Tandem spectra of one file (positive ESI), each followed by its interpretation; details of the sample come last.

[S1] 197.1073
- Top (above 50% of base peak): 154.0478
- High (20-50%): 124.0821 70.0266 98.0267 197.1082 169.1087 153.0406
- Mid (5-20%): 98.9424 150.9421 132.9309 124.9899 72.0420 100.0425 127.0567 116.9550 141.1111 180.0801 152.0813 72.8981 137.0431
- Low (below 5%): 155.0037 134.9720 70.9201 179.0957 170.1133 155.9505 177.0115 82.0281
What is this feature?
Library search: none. No confident formula. It comes off at 5 s.

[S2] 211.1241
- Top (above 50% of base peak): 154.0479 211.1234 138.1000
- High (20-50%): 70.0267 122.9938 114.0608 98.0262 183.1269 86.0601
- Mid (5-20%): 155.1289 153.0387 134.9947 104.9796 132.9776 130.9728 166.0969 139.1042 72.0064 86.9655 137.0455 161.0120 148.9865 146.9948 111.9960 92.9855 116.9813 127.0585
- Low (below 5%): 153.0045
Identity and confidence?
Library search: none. No confident formula. It comes off at 6 s.

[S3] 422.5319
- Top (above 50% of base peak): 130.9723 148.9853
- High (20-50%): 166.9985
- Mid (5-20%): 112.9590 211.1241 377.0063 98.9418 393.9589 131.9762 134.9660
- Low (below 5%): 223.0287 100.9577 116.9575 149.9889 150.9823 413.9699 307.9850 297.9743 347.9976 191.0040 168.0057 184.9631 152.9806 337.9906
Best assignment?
Reads as inorganic or metal-containing ion. Estimated probability 0.80. It comes off at 8 s.

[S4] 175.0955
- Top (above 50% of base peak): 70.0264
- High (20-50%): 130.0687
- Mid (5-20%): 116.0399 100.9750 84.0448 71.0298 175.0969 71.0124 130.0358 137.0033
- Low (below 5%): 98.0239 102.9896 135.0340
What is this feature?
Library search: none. No confident formula. By mass alone: 71.0124 C3H3O2+. It comes off at 14 s.

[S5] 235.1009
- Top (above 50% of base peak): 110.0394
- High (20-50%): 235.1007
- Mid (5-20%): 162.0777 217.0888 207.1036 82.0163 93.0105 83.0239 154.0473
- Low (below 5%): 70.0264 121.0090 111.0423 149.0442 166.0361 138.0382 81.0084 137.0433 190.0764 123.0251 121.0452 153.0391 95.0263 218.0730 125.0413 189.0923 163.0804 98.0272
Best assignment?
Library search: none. No confident formula. It comes off at 16 s.

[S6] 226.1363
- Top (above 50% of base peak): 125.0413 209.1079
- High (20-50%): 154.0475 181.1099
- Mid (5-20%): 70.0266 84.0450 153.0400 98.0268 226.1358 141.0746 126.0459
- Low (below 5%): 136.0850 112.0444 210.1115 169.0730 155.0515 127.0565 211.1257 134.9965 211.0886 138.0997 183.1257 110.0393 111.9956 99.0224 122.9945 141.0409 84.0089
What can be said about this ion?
Likely formula C14H15N3 ([M+H]+, ion C14H16N3+). Some main peaks are unassigned, so the spectrum may be mixed. It comes off at 16 s.

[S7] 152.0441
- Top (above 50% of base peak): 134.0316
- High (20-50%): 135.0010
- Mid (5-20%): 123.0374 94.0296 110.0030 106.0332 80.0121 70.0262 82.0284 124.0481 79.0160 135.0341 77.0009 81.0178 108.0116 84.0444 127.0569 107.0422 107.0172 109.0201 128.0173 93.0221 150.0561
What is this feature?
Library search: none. No confident formula. Precursor loses CO to 124.0481. By mass alone: 84.0444 C4H6NO+, 82.0284 C4H4NO+. It comes off at 21 s.

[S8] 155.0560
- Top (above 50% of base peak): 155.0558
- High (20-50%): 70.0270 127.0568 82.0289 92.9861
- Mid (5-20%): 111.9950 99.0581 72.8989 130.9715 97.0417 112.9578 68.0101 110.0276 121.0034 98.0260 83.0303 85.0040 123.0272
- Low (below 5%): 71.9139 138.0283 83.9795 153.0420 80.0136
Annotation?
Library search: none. No confident formula. Precursor loses NH3 to 138.0283. By mass alone: 82.0289 C4H4NO+, 80.0136 C4H2NO+. It comes off at 23 s.

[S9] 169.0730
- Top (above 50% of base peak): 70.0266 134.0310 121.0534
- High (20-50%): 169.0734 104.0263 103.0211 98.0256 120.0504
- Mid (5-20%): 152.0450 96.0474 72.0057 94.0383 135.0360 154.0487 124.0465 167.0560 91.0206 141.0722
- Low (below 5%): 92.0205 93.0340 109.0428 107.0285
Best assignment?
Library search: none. No confident formula. Precursor loses NH3 to 152.0450. By mass alone: 167.0560 C6H7N4O2+, 152.0450 C6H6N3O2+. It comes off at 24 s.

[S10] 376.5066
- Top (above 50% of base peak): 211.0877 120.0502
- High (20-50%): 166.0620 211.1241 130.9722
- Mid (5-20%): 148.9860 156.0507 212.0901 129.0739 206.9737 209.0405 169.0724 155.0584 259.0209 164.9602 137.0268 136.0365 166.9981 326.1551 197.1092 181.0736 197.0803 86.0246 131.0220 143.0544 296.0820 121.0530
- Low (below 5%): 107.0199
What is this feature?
Reads as inorganic or metal-containing ion. This scan alone may not settle the call. Estimated probability 0.73. It comes off at 31 s.

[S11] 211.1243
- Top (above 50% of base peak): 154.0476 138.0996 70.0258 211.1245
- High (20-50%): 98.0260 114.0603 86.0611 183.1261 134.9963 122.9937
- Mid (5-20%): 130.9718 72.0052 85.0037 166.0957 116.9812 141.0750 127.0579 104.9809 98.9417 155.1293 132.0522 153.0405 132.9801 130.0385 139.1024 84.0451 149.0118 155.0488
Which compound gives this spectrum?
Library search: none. No confident formula. It comes off at 44 s.

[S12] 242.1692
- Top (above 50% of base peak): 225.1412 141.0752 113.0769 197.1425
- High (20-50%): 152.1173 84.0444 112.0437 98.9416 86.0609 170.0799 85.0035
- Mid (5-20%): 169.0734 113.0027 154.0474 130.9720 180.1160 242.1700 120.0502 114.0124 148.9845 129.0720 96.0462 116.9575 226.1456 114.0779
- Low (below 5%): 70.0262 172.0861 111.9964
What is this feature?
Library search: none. No confident formula. Precursor loses NH3 to 225.1412. It comes off at 45 s.

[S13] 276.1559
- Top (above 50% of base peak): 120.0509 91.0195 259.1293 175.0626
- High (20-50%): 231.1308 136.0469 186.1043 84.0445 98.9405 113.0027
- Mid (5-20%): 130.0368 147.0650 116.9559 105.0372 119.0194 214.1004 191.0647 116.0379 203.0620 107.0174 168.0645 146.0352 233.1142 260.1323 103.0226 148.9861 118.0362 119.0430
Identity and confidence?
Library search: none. No confident formula. Precursor loses NH3 to 259.1293. By mass alone: 84.0445 C4H6NO+. It comes off at 45 s.

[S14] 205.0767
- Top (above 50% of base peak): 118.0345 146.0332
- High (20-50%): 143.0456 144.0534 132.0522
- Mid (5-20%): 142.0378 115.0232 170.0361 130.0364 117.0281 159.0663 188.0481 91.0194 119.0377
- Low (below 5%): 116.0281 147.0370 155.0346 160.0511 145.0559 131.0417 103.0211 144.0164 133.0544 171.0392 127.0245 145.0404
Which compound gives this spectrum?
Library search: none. No confident formula. It comes off at 46 s.

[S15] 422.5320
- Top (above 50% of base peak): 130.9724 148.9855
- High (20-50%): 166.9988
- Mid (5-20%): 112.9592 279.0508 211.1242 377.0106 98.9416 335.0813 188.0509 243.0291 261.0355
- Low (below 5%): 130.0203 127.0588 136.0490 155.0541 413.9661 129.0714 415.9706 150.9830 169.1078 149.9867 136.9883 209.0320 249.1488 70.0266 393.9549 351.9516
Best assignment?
Reads as inorganic or metal-containing ion. Estimated probability 0.80. It comes off at 51 s.

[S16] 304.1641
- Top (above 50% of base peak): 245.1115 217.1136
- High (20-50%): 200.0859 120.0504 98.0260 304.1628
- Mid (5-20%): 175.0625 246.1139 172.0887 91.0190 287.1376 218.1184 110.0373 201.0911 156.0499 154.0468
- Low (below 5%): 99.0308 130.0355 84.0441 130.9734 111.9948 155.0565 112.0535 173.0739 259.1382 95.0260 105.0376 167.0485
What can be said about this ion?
Likely magnesium adduct ion: MgC14H29O3Cl+. This scan alone may not settle the call. Estimated probability 0.88. It comes off at 61 s.

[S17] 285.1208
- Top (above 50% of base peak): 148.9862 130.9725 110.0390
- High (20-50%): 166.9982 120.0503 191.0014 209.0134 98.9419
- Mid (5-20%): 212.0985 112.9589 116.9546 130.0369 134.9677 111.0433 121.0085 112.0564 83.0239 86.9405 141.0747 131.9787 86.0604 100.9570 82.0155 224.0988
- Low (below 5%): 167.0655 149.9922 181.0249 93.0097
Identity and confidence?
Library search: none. No confident formula. By mass alone: 86.0604 C4H8NO+, 83.0239 C3H3N2O+. It comes off at 62 s.

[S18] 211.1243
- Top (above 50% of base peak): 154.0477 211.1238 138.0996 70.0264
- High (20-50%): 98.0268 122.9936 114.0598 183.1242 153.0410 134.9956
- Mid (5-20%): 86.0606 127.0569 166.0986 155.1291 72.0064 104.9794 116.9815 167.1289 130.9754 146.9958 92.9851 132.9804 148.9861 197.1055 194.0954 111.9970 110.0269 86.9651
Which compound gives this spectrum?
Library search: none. No confident formula. It comes off at 81 s.

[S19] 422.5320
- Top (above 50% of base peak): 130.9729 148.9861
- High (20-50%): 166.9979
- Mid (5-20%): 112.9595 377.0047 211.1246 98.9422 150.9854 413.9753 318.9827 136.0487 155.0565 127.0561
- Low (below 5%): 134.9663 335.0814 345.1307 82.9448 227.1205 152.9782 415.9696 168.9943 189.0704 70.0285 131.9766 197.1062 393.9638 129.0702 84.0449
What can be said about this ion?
Reads as inorganic or metal-containing ion. Estimated probability 0.80. It comes off at 84 s.

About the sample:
Study organism: Skin microbe isolates
Acquired on: impact HD
Material: culture extract of skin isolate
Setting: human skin isolate
Extract: SPE HLB, 100% MeOH elution
Medium: TSB
Dataset: Human Skin Microbiome Isolates
